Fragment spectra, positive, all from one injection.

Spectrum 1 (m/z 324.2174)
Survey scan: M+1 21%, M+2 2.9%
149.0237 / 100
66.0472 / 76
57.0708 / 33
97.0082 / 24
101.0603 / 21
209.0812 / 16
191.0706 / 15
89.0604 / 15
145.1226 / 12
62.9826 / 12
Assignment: Likely formula C18H26O4 ([M+NH4]+, ion C18H30NO4+). Class: Benzene and substituted derivatives. Retention 12.9 min. Collision energy 27.5.
Possible structures for C18H26O4 [M+NH4]+ (probability): 13% 2-O-heptyl 1-O-propyl benzene-1,2-dicarboxylate, CCCCCCCOC(=O)c1ccccc1C(=O)OCCC; 4% 2-O-heptan-2-yl 1-O-propyl benzene-1,2-dicarboxylate, CCCCCC(C)OC(=O)c1ccccc1C(=O)OCCC; 3% 4-O-heptyl 1-O-propyl benzene-1,4-dicarboxylate, CCCCCCCOC(=O)c1ccc(C(=O)OCCC)cc1; 80% none of these
Peaks: m/z 209.0812 C11H13O4+; m/z 149.0237 C8H5O3+; m/z 145.1226 C8H17O2+; m/z 101.0603 C5H9O2+; m/z 57.0708 C4H9+

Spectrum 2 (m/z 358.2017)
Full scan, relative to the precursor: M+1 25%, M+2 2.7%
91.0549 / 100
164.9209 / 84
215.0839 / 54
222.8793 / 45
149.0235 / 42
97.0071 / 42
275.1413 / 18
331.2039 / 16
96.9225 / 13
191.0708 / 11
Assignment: Tentative composition C21H28NO4+. This scan alone may not settle the call. Some main peaks are unassigned, so the spectrum may be mixed. Retention 12.9 min. Collision energy 27.5.

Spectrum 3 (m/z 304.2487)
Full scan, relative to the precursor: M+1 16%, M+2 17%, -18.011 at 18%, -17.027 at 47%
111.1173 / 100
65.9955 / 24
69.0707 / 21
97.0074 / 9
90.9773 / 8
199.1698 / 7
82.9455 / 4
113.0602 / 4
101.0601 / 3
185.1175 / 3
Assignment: Likely 2,2,4-Trimethyl-1,3-pentadienol diisobutyrate, CC(C)C(=O)OCC(C)(C)C(OC(=O)C(C)C)C(C)C (C16H30O4, [M+NH4]+). Class: Carboxylic acids and derivatives. Retention 12.9 min. Collision energy 27.5.
Possible structures for C16H30O4 [M+NH4]+ (probability): 85% 2,2,4-Trimethyl-1,3-pentadienol diisobutyrate, CC(C)C(=O)OCC(C)(C)C(OC(=O)C(C)C)C(C)C; 4% (3-butanoyloxy-2,2,4-trimethylpentyl) butanoate, CCCC(=O)OCC(C)(C)C(OC(=O)CCC)C(C)C; 11% none of these
Peaks: m/z 199.1698 C12H23O2+; m/z 111.1173 C8H15+; m/z 69.0707 C5H9+

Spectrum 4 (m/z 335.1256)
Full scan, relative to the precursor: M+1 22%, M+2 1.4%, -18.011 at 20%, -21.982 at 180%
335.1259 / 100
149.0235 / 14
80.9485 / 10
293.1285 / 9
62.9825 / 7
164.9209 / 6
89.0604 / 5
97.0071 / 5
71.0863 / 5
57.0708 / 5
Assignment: The ion is C19H20NaO4+. This ion alone may not settle the call. Retention 13.0 min. Collision energy 27.5.

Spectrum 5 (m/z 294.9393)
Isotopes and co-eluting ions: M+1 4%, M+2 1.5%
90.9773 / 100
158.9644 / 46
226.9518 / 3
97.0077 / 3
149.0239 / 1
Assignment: Likely inorganic or metal-containing ion. Retention 13.0 min. Collision energy 27.5.

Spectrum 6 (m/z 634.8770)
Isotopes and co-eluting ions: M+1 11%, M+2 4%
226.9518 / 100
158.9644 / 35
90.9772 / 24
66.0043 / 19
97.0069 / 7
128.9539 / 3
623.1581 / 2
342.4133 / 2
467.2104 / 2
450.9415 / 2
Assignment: Likely inorganic or metal-containing ion. Retention 13.0 min. Collision energy 27.5.

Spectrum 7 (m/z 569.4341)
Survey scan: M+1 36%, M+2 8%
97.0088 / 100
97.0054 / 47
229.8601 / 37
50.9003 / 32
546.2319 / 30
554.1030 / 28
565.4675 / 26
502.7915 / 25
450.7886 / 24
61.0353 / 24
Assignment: The ion is C35H62KO3+. This ion alone may not settle the call. Some main peaks are unassigned, so the spectrum may be mixed. Retention 13.0 min. Collision energy 27.5.

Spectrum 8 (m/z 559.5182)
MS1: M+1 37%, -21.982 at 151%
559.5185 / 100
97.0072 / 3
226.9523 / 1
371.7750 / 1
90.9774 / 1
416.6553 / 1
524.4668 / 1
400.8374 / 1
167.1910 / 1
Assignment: The ion is C34H68N2NaO2+. This ion alone may not settle the call. Retention 13.0 min. Collision energy 27.5.

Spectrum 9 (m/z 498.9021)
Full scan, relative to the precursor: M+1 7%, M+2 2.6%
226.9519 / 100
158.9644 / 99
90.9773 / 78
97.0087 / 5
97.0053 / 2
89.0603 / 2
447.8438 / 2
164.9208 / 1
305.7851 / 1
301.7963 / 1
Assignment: Likely salt cluster ion: C7H3O10F6Na6+. Retention 13.0 min. Collision energy 27.5.

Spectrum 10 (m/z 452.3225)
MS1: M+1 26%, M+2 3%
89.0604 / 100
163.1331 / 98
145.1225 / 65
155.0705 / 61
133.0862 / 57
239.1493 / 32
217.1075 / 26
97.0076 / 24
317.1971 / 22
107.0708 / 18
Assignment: Likely Bis[2-(2-butoxyethoxy)ethyl] hexandioate, CCCCOCCOCCOC(=O)CCCCC(=O)OCCOCCOCCCC (C22H42O8, [M+NH4]+). Retention 13.0 min. Collision energy 27.5.
Possible structures for C22H42O8 [M+NH4]+ (probability): 71% Bis[2-(2-butoxyethoxy)ethyl] hexandioate, CCCCOCCOCCOC(=O)CCCCC(=O)OCCOCCOCCCC; 29% none of these
Peaks: m/z 239.1493 C10H23O6+; m/z 217.1075 C10H17O5+; m/z 163.1331 C8H19O3+; m/z 155.0705 C8H11O3+; m/z 145.1225 C8H17O2+; m/z 133.0862 C6H13O3+; m/z 107.0708 C4H11O3+; m/z 89.0604 C4H9O2+

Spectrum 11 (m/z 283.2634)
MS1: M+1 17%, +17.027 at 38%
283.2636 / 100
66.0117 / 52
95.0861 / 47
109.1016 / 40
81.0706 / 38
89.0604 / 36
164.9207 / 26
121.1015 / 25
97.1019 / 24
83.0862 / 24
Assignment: Likely formula C18H34O2 ([M+H]+, ion C18H35O2+). Retention 13.1 min. Collision energy 27.5.
Peaks: m/z 283.2636 precursor; m/z 121.1015 C9H13+; m/z 109.1016 C8H13+; m/z 97.1019 C7H13+; m/z 95.0861 C7H11+; m/z 83.0862 C6H11+; m/z 81.0706 C6H9+

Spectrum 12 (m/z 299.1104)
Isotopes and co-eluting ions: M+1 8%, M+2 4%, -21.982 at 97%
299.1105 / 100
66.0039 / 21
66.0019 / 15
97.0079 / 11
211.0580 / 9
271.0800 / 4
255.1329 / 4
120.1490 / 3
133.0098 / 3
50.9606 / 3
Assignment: The ion is C12H20NaO7+. This ion alone may not settle the call. Retention 13.1 min. Collision energy 27.5.

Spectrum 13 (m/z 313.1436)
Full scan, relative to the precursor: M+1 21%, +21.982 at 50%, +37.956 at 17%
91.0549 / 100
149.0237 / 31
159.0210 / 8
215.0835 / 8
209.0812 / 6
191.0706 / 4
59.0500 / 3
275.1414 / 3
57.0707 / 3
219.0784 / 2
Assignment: [M+H]+ of C19H20O4; probably Benzyl butyl phthalate, CCCCOC(=O)c1ccccc1C(=O)OCc1ccccc1 or a near isomer. Class: Benzene and substituted derivatives. Retention 13.1 min. Collision energy 27.5.
Possible structures for C19H20O4 [M+H]+ (probability): 83% Benzyl butyl phthalate, CCCCOC(=O)c1ccccc1C(=O)OCc1ccccc1; 17% none of these
Peaks: m/z 209.0812 C11H13O4+; m/z 191.0706 C11H11O3+; m/z 149.0237 C8H5O3+; m/z 91.0549 C7H7+

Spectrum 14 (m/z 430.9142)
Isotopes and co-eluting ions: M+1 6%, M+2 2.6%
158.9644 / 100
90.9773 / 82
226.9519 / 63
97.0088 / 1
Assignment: Likely salt cluster ion: C6H6O12Na7+. Retention 13.1 min. Collision energy 27.5.

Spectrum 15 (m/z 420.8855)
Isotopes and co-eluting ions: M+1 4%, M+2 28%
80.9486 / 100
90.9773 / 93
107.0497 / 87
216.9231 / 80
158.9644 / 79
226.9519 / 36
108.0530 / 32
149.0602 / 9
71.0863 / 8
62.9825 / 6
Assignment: Likely inorganic or metal-containing ion. Retention 13.1 min. Collision energy 27.5.

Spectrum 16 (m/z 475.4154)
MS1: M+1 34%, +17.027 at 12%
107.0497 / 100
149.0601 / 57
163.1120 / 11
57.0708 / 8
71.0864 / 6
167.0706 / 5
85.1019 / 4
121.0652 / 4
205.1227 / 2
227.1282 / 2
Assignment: [M+H]+ of C31H54O3; probably octadecyl 3-(3-tert-butyl-4-hydroxyphenyl)propanoate, CCCCCCCCCCCCCCCCCCOC(=O)CCc1ccc(O)c(C(C)(C)C)c1 or a near isomer. Class: Fatty Acyls. Retention 13.1 min. Collision energy 27.5.
Possible structures for C31H54O3 [M+H]+ (probability): 71% octadecyl 3-(3-tert-butyl-4-hydroxyphenyl)propanoate, CCCCCCCCCCCCCCCCCCOC(=O)CCc1ccc(O)c(C(C)(C)C)c1; 4% tetradecyl 3-(3,5-ditert-butyl-4-hydroxyphenyl)propanoate, CCCCCCCCCCCCCCOC(=O)CCc1cc(C(C)(C)C)c(O)c(C(C)(C)C)c1; 25% none of these
Peaks: m/z 167.0706 C9H11O3+; m/z 163.1120 C11H15O+; m/z 149.0601 C9H9O2+; m/z 107.0497 C7H7O+; m/z 85.1019 C6H13+; m/z 71.0864 C5H11+; m/z 57.0708 C4H9+

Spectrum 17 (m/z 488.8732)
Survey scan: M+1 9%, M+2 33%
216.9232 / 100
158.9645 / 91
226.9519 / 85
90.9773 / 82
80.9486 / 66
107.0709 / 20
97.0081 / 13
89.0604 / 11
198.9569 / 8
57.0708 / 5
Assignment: Likely inorganic or metal-containing ion. Retention 13.1 min. Collision energy 27.5.

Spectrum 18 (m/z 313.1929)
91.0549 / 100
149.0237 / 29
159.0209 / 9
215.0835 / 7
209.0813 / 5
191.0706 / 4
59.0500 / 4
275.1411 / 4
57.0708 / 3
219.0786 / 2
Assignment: Low-mass fragments fit 91.0549 C7H7+. Often a marker: 91.0549 (benzyl or tropylium); isomers are possible. Formula candidates: C17H30O3P+ (62% of fragment height). The spectrum may be mixed. Retention 13.1 min. Collision energy 27.5.

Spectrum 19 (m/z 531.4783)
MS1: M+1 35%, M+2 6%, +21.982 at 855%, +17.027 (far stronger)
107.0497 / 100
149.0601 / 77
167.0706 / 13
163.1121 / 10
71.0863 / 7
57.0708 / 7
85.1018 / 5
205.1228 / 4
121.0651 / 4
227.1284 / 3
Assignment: [M+H]+ of C35H62O3; probably Irganox 1076, CCCCCCCCCCCCCCCCCCOC(=O)CCc1cc(C(C)(C)C)c(O)c(C(C)(C)C)c1 or a near isomer. Class: Fatty Acyls. Retention 13.1 min. Collision energy 27.5.
Possible structures for C35H62O3 [M+H]+ (probability): 77% Irganox 1076, CCCCCCCCCCCCCCCCCCOC(=O)CCc1cc(C(C)(C)C)c(O)c(C(C)(C)C)c1; 4% octadecyl 3-[3,5-di(butan-2-yl)-4-hydroxyphenyl]propanoate, CCCCCCCCCCCCCCCCCCOC(=O)CCc1cc(C(C)CC)c(O)c(C(C)CC)c1; 19% none of these
Peaks: m/z 167.0706 C9H11O3+; m/z 163.1121 C11H15O+; m/z 149.0601 C9H9O2+; m/z 107.0497 C7H7O+; m/z 85.1018 C6H13+; m/z 71.0863 C5H11+; m/z 57.0708 C4H9+

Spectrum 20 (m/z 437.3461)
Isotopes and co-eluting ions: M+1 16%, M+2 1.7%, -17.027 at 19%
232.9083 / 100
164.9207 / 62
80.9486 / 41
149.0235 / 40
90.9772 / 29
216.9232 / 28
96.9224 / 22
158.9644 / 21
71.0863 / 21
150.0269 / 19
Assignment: The ion is C26H46NO4+. What was isolated is the M+1 isotope of that ion. Retention 13.1 min. Collision energy 27.5.

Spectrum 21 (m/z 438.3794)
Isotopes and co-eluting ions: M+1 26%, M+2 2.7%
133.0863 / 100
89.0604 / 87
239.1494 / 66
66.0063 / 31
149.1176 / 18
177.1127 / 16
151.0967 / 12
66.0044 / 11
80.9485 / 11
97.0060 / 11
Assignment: Likely formula C23H48O6 ([M+NH4]+, ion C23H52NO6+). Class: Organooxygen compounds. Retention 13.1 min. Collision energy 27.5.
Possible structures for C23H48O6 [M+NH4]+ (probability): 20% 2-[2-[2-[2-(2-tridecoxyethoxy)ethoxy]ethoxy]ethoxy]ethanol, CCCCCCCCCCCCCOCCOCCOCCOCCOCCO; 8% CCCCCCCCCCCC(C)OCCOCCOCCOCCOCCO (in silico); 72% none of these
Peaks: m/z 239.1494 C10H23O6+; m/z 151.0967 C6H15O4+; m/z 149.1176 C7H17O3+

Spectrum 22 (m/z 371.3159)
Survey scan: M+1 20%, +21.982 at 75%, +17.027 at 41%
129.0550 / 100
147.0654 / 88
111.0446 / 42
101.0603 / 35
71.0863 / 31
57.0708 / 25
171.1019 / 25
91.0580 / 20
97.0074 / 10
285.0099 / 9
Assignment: Likely Di(2-ethylhexyl) adipate, CCCCC(CC)COC(=O)CCCCC(=O)OCC(CC)CCCC (C22H42O4, [M+H]+). Class: Fatty Acyls. Retention 13.1 min. Collision energy 27.5.
Possible structures for C22H42O4 [M+H]+ (probability): 86% Di(2-ethylhexyl) adipate, CCCCC(CC)COC(=O)CCCCC(=O)OCC(CC)CCCC; 14% none of these
Peaks: m/z 171.1019 C9H15O3+; m/z 147.0654 C6H11O4+; m/z 129.0550 C6H9O3+; m/z 111.0446 C6H7O2+; m/z 101.0603 C5H9O2+; m/z 71.0863 C5H11+; m/z 57.0708 C4H9+

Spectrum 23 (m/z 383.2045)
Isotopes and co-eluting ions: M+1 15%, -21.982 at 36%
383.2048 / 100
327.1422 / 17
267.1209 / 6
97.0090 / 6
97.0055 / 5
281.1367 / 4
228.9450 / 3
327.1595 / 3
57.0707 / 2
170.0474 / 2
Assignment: Likely Tributyl citrate, CCCCOC(=O)CC(O)(CC(=O)OCCCC)C(=O)OCCCC (C18H32O7, [M+Na]+). Retention 13.2 min. Collision energy 27.5.
Possible structures for C18H32O7 [M+Na]+ (probability): 84% Tributyl citrate, CCCCOC(=O)CC(O)(CC(=O)OCCCC)C(=O)OCCCC; 16% none of these
Peaks: m/z 383.2048 precursor; m/z 327.1422 C14H24NaO7+ (C4H8 lost); m/z 281.1367 C13H22NaO5+; m/z 267.1209 C12H20NaO5+; m/z 57.0707 C4H9+

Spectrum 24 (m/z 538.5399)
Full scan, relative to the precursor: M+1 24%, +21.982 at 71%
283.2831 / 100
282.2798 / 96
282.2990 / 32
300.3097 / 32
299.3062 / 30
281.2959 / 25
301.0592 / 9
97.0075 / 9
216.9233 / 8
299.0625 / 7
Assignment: The ion is C34H69N2O2+. What was isolated is the M+1 isotope of that ion. Retention 13.2 min. Collision energy 27.5.

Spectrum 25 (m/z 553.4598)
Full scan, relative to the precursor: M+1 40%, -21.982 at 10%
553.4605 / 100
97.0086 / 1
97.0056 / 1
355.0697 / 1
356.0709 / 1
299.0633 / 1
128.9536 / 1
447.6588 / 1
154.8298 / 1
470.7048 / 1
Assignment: The ion is C35H62NaO3+. This ion alone may not settle the call. Retention 13.2 min. Collision energy 27.5.

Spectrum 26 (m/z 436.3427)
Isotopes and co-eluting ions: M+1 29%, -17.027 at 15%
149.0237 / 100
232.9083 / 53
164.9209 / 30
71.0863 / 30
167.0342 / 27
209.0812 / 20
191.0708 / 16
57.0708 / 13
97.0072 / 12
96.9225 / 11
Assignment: [M+NH4]+ of C26H42O4; a weak lead is Diisononyl phthalate, CC(C)CCCCCCOC(=O)c1ccccc1C(=O)OCCCCCCC(C)C or something close to it. Class: Benzene and substituted derivatives. Retention 13.2 min. Collision energy 27.5.
Possible structures for C26H42O4 [M+NH4]+ (probability): 27% Diisononyl phthalate, CC(C)CCCCCCOC(=O)c1ccccc1C(=O)OCCCCCCC(C)C; 3% 3-O-pentadecyl 1-O-propyl benzene-1,3-dicarboxylate, CCCCCCCCCCCCCCCOC(=O)c1cccc(C(=O)OCCC)c1; 3% Dinonyl phthalate, CCCCCCCCCOC(=O)c1ccccc1C(=O)OCCCCCCCCC; 3% Octyl decyl phthalate, CCCCCCCCCCOC(=O)c1ccccc1C(=O)OCCCCCCCC; 64% none of these
Peaks: m/z 209.0812 C11H13O4+; m/z 191.0708 C11H11O3+; m/z 167.0342 C8H7O4+; m/z 149.0237 C8H5O3+; m/z 71.0863 C5H11+; m/z 57.0708 C4H9+

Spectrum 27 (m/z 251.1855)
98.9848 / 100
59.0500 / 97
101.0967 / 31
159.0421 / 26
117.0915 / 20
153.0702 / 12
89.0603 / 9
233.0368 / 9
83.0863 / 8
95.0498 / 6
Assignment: Likely formula C12H26O5 ([M+H]+, ion C12H27O5+). Class: Organooxygen compounds. The spectrum may be mixed. Retention 13.2 min. Collision energy 27.5.
Possible structures for C12H26O5 [M+H]+ (probability): 31% Tetrapropylene glycol, CC(O)COC(C)COC(C)COC(C)CO; 6% 1-[2-[2-(2-hydroxypropoxy)propoxy]propoxy]propan-2-ol, CC(O)COCC(C)OCC(C)OCC(C)O; 5% 3-[3-[3-(3-hydroxypropoxy)propoxy]propoxy]propan-1-ol, OCCCOCCCOCCCOCCCO; 3% CC(O)COC(C)COCC(C)OCC(C)O; 55% none of these
Peaks: m/z 117.0915 C6H13O2+; m/z 101.0967 C6H13O+; m/z 95.0498 C6H7O+; m/z 89.0603 C4H9O2+; m/z 83.0863 C6H11+; m/z 59.0500 C3H7O+

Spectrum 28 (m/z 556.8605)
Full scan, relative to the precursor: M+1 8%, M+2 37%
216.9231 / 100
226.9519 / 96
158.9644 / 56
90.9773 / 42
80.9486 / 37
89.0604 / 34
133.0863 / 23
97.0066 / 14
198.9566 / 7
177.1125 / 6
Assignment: Likely inorganic or metal-containing ion. Retention 13.2 min. Collision energy 27.5.

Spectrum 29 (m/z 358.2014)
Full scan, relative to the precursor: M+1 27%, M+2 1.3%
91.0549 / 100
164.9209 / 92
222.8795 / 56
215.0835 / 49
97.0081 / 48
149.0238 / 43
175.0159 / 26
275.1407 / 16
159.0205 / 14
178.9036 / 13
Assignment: Tentative composition C21H28NO4+. The call may need more than this one scan. Some main peaks are unassigned, so the spectrum may be mixed. Retention 13.3 min. Collision energy 27.5.

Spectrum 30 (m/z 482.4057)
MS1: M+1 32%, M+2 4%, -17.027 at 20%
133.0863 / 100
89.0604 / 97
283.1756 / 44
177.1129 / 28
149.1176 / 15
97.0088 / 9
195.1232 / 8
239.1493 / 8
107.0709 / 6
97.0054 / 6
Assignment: Likely formula C25H52O7 ([M+NH4]+, ion C25H56NO7+). Class: Organooxygen compounds. Retention 13.3 min. Collision energy 27.5.
Possible structures for C25H52O7 [M+NH4]+ (probability): 27% CCCCCCCCCCCCCOCCOCCOCCOCCOCCOCCO; 8% CCCCCCCCCCCC(C)OCCOCCOCCOCCOCCOCCO (in silico); 65% none of these
Peaks: m/z 283.1756 C12H27O7+; m/z 239.1493 C10H23O6+; m/z 195.1232 C8H19O5+; m/z 149.1176 C7H17O3+; m/z 107.0709 C4H11O3+

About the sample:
Acquired on: Thermo Q Exactive Orbitrap
This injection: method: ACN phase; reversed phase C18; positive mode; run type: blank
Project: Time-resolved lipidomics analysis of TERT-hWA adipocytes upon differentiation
